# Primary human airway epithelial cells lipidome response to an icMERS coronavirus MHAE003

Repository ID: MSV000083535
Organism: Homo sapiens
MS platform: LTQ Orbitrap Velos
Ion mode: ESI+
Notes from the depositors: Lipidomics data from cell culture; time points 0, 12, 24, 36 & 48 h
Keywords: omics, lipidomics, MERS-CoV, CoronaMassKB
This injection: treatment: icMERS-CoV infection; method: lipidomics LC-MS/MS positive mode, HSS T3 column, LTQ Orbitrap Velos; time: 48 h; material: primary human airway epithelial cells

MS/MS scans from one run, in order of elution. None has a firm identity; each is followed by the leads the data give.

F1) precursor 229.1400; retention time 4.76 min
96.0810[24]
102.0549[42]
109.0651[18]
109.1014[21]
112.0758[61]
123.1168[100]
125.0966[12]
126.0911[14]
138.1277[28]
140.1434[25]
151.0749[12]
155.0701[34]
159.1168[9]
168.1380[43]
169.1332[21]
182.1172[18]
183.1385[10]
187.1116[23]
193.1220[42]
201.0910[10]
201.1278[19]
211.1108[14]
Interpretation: Not annotated.

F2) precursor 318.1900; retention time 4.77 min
95.0857[6] = C7H11+
97.0649[22] = C6H9O+
99.0441[39] = C5H7O2+
101.0596[6] = C5H9O2+
102.0914[100]
103.0946[43]
113.0596[5] = C6H9O2+
115.0390[6] = C5H7O3+
115.0753[14] = C6H11O2+
123.0806[6] = C8H11O+ (loss of C7H17NO5)
123.1169[20] = C9H15+ (loss of C6H13NO6)
124.1202[23]
128.1067[5]
137.0960[7] = C9H13O+ (loss of C6H15NO5)
157.0860[18] = C8H13O3+ (loss of C7H15NO3)
Interpretation: Ion formula probably C15H28NO6+. Confidence 0.50.

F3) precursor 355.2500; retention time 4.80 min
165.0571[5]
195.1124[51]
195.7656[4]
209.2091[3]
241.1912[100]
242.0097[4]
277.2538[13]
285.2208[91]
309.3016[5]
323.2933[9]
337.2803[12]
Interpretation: Ranked ion formulas (unconfirmed): C19H36N2O2P+ 0.52. If right, neutral C19H35N2O2P, [M+H]+.

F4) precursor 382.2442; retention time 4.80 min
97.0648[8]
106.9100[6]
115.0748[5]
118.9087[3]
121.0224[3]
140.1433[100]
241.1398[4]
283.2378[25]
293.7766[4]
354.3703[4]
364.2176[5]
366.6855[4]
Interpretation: Fragments with one fitting formula: 140.1433 C9H18N+.

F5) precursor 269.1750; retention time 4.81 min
109.1012[50] = C8H13+ (loss of C7H12O4)
121.1012[26] = C9H13+ (loss of C6H12O4)
123.0803[39] = C8H11O+ (loss of C7H14O3)
123.1168[52] = C9H15+ (loss of C6H10O4)
139.0753[28] = C8H11O2+ (loss of C7H14O2)
140.1069[44]
140.1434[82]
153.0909[40] = C9H13O2+ (loss of C6H12O2)
163.1479[31] = C12H19+ (loss of C3H6O4)
165.0906[24] = C10H13O2+ (loss of C5H12O2)
165.1636[43] = C12H21+ (loss of C3H4O4)
167.0701[27] = C9H11O3+ (loss of C6H14O)
181.0850[26] = C10H13O3+ (loss of C5H12O)
195.0998[23]
196.1327[33]
205.1584[23] = C14H21O+ (loss of CH2O2 + H2O)
209.1533[71] = C13H21O2+ (loss of C2H4O2)
212.1642[100]
223.1329[35] = C13H19O3+ (loss of C2H6O)
233.1535[25] = C15H21O2+ (loss of 2 H2O)
251.1275[79]
251.1625[43] = C15H23O3+ (loss of H2O)
Interpretation: The ion is C15H25O4+. Confidence 0.99.

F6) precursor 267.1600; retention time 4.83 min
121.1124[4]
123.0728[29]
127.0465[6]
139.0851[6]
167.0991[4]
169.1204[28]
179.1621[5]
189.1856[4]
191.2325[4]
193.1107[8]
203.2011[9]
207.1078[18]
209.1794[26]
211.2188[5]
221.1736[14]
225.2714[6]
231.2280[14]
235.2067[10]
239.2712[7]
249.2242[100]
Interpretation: The ion is C15H23O4+. A better scan would help confirm this. Much of the strong signal is not assigned to this ion.

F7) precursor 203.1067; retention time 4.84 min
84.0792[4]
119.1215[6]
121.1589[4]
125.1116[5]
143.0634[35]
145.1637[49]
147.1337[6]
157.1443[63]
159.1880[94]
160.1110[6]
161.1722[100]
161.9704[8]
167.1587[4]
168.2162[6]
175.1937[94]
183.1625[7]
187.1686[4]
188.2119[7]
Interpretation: The ion is C13H15O2+. A better scan would help confirm this. Much of the strong signal is not assigned to this ion.

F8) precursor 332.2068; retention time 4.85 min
97.0654[13] = C6H9O+
101.0598[18] = C5H9O2+
109.0656[21] = C7H9O+
111.0440[14] = C6H7O2+
113.0608[17] = C6H9O2+
118.0860[18]
123.0806[19] = C8H11O+
123.1160[20] = C9H15+
131.0699[15] = C6H11O3+
149.0928[12]
161.0861[14]
167.1069[30] = C10H15O2+ (loss of C6H15NO4)
169.0859[69] = C9H13O3+ (loss of C7H17NO3)
191.1066[13]
204.1097[18]
209.1172[40]
211.1311[14]
227.1280[13] = C12H19O4+ (loss of C4H11NO2)
237.1117[25] = C13H17O4+ (loss of C3H13NO2)
255.1230[16] = C13H19O5+ (loss of C3H11NO)
290.2480[32]
332.2113[100]
Interpretation: Ion formula probably C16H30NO6+. This spectrum alone may not be enough to confirm it. Confidence 0.54.

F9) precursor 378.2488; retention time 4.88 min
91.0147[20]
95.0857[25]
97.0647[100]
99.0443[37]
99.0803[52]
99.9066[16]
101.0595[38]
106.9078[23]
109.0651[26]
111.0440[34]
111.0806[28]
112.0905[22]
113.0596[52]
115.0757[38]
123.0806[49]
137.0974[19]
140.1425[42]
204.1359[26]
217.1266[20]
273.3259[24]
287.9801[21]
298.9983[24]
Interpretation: Fragments with one fitting formula: 140.1425 C9H18N+, 95.0857 C7H11+. Ranked ion formulas (unconfirmed): C18H36NO7+ 0.35.

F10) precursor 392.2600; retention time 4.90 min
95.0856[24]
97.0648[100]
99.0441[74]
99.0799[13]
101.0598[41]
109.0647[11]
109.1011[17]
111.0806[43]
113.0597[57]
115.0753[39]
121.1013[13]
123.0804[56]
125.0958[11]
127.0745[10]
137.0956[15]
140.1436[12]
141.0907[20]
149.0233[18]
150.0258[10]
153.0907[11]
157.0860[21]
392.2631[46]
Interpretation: Fragments with one fitting formula: 140.1436 C9H18N+, 121.1013 C9H13+, 109.1011 C8H13+, 95.0856 C7H11+. Ranked ion formulas (unconfirmed): C26H34NO2+ 0.12.

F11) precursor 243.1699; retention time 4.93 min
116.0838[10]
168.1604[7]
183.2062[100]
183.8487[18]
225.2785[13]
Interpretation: The ion is C12H23N2O3+. A better scan would help confirm this. Much of the strong signal is not assigned to this ion.

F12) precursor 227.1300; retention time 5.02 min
107.0856[5] = C8H11+ (loss of C4H8O4)
109.0647[4] = C7H9O+ (loss of C5H10O3)
111.0801[3] = C7H11O+ (loss of C5H8O3)
113.0596[15] = C6H9O2+ (loss of C6H10O2)
121.1011[9] = C9H13+ (loss of C3H6O4)
123.0803[13] = C8H11O+ (loss of C4H8O3)
125.0959[4] = C8H13O+ (loss of C4H6O3)
127.0752[4] = C7H11O2+ (loss of C5H8O2)
135.0804[4] = C9H11O+ (loss of C3H8O3)
139.0753[4] = C8H11O2+ (loss of C4H8O2)
139.1116[8] = C9H15O+ (loss of C3H4O3)
149.0959[10] = C10H13O+ (loss of C2H6O3)
163.1114[9] = C11H15O+ (loss of CH2O2 + H2O)
167.1064[66] = C10H15O2+ (loss of C2H4O2)
169.0855[10] = C9H13O3+ (loss of C3H6O)
177.0907[4] = C11H13O2+ (loss of CH6O2)
181.1219[17] = C11H17O2+ (loss of CH2O2)
185.1170[5] = C10H17O3+ (loss of C2H2O)
191.1063[30] = C12H15O2+ (loss of 2 H2O)
209.1168[37] = C12H17O3+ (loss of H2O)
209.1530[11]
227.1274[100] = C12H19O4+ (precursor)
Interpretation: Likely formula C12H18O4 ([M+H]+, ion C12H19O4+). Confidence 0.75.

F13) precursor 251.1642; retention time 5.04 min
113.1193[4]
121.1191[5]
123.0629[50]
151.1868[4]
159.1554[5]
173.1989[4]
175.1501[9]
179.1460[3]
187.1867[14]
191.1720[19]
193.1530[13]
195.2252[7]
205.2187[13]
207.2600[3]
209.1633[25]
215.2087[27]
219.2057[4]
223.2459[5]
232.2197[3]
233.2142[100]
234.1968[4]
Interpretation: The ion is C15H23O3+. A better scan would help confirm this. Much of the strong signal is not assigned to this ion.

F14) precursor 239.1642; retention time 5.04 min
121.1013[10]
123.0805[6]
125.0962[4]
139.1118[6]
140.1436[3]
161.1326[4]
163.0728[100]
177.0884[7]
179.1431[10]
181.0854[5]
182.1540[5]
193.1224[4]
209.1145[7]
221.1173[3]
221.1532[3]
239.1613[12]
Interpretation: The ion is C14H23O3+. Much of the strong signal is not assigned to this ion.

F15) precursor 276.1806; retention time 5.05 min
93.0703[5] = C7H9+ (loss of C6H17NO5)
95.0844[4] = C7H11+ (loss of C6H15NO5)
97.0645[7] = C6H9O+ (loss of C7H17NO4)
99.0804[7] = C6H11O+ (loss of C7H15NO4)
101.0595[10] = C5H9O2+ (loss of C8H17NO3)
111.0798[14] = C7H11O+ (loss of C6H15NO4)
113.0597[11] = C6H9O2+ (loss of C7H17NO3)
125.0970[6] = C8H13O+ (loss of C5H13NO4)
127.0755[8] = C7H11O2+ (loss of C6H15NO3)
129.0917[7] = C7H13O2+ (loss of C6H13NO3)
131.0700[100] = C6H11O3+ (loss of C7H15NO2)
137.0957[7] = C9H13O+ (loss of C4H13NO4)
139.0739[6]
143.1059[6] = C8H15O2+ (loss of C5H11NO3)
149.0572[7]
175.1112[6] = C12H15O+ (loss of CH11NO4)
177.9081[4]
185.1169[27] = C10H17O3+ (loss of C3H9NO2)
213.1120[46] = C11H17O4+ (loss of C2H9NO)
241.1067[11]
258.1428[8]
259.1169[26]
Interpretation: Ion formula probably C13H26NO5+. Another ion of the same compound would help confirm this. Confidence 0.86.

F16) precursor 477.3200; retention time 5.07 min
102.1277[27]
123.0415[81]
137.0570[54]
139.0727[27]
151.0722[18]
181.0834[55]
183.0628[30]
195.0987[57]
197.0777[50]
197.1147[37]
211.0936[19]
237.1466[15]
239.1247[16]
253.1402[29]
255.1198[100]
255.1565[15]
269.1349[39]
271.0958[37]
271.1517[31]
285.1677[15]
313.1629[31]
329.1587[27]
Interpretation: Ion formula probably C28H45O6+. A better scan would help confirm this. Much of the strong signal is not assigned to this ion.

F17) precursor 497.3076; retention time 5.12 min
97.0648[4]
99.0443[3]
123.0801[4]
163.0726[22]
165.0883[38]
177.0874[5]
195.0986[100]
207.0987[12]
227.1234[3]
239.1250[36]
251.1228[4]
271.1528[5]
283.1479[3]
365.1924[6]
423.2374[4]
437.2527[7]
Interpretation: Ranked ion formulas (unconfirmed): C25H46NaO8+ 0.12.

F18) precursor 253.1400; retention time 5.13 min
98.0965[4]
111.0443[4] = C6H7O2+ (loss of C6H15NaO2)
113.0598[21] = C6H9O2+ (loss of C6H13NaO2)
123.0804[14] = C8H11O+ (loss of C4H11NaO3)
137.0962[4] = C9H13O+ (loss of C3H9NaO3)
138.1278[5]
139.1119[3] = C9H15O+ (loss of C3H7NaO3)
140.1435[5]
151.0727[43] = C7H12NaO2+ (loss of C5H10O2)
175.1118[4] = C12H15O+ (loss of H7NaO3)
177.0907[4]
183.0989[40] = C8H16NaO3+ (loss of C4H6O)
189.1269[4]
193.1220[8] = C12H17O2+ (loss of H5NaO2)
195.1013[31]
196.1693[15]
207.1376[4]
217.1223[4]
235.1327[18]
235.1688[10]
236.2006[5]
253.1422[100] = C12H22NaO4+ (precursor)
Interpretation: Likely formula C12H22O4 ([M+Na]+, ion C12H22NaO4+). Confidence 0.76.

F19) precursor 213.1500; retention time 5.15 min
95.0858[5] = C7H11+ (loss of C5H10O3)
97.0649[8] = C6H9O+ (loss of C6H12O2)
98.0965[24]
107.0856[4] = C8H11+ (loss of C4H10O3)
109.1012[8] = C8H13+ (loss of C4H8O3)
111.0440[4] = C6H7O2+ (loss of C6H14O)
112.1121[20]
115.0754[7] = C6H11O2+ (loss of C6H10O)
121.1013[4] = C9H13+ (loss of C3H8O3)
125.0597[4] = C7H9O2+ (loss of C5H12O)
137.0961[6] = C9H13O+ (loss of C3H8O2)
138.1277[14]
139.0756[5] = C8H11O2+ (loss of C4H10O)
139.1116[5] = C9H15O+ (loss of C3H6O2)
149.1324[23] = C11H17+ (loss of CH2O2 + H2O)
153.0912[5] = C9H13O2+ (loss of C3H8O)
153.1385[56]
167.1429[51] = C11H19O+ (loss of CH2O2)
185.1535[57] = C11H21O2+ (loss of CO)
195.1022[4]
195.1379[16] = C12H19O2+ (loss of H2O)
213.1476[100] = C12H21O3+ (precursor)
Interpretation: Likely formula C12H20O3 ([M+H]+, ion C12H21O3+). Confidence 0.72.

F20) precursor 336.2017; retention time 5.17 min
95.0859[3]
97.0646[6] = C6H9O+
101.0603[3]
113.0598[5] = C6H9O2+
123.1168[13] = C9H15+
124.1120[18]
136.0522[100] = C8H8O2+•
140.1432[23]
195.9938[3]
222.8590[3]
242.1378[11] = C12H20NO4+ (loss of C3H10O3)
318.2057[4]
319.1835[16]
Interpretation: Ion formula probably C15H30NO7+. This spectrum alone may not be enough to confirm it. Confidence 0.66.

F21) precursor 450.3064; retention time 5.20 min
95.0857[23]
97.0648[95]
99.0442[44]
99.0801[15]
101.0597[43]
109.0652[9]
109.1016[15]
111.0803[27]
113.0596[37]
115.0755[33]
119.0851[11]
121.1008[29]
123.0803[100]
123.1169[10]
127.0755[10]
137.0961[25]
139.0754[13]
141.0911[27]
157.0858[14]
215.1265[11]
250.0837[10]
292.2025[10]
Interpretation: Ranked ion formulas (unconfirmed): C22H44NO8+ 0.51. If right, neutral C22H40O8, [M+NH4]+. Under C22H44NO8+: fragments: 215.1265 C11H19O4+, 157.0858 C8H13O3+, 141.0911 C8H13O2+, 139.0754 C8H11O2+, 137.0961 C9H13O+, 127.0755 C7H11O2+, 123.1169 C9H15+, 123.0803 C8H11O+, 121.1008 C9H13+, 119.0851 C9H11+, 115.0755 C6H11O2+, 113.0596 C6H9O2+, 111.0803 C7H11O+, 109.1016 C8H13+, 109.0652 C7H9O+, 101.0597 C5H9O2+, 99.0801 C6H11O+, 99.0442 C5H7O2+, 97.0648 C6H9O+, 95.0857 C7H11+.

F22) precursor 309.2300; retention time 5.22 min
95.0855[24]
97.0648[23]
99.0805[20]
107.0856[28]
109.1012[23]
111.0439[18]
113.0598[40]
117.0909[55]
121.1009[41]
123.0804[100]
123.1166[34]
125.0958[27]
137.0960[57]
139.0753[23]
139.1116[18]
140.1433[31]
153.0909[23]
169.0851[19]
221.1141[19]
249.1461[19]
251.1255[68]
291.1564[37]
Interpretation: Fragments with one fitting formula: 140.1433 C9H18N+, 123.1166 C9H15+, 121.1009 C9H13+, 109.1012 C8H13+, 107.0856 C8H11+, 95.0855 C7H11+.
